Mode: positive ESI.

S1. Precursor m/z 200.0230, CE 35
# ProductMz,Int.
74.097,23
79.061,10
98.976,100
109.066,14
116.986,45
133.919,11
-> Likely inorganic or metal-containing ion. A better scan would help confirm this. (p = 0.78). RT 12.7 min.

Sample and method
Organism: Vibrio cholerae
MS platform: Thermo Fusion Orbitrap
Method: hilic pos
Material: bacterial cells
Strain: N16961 background
Run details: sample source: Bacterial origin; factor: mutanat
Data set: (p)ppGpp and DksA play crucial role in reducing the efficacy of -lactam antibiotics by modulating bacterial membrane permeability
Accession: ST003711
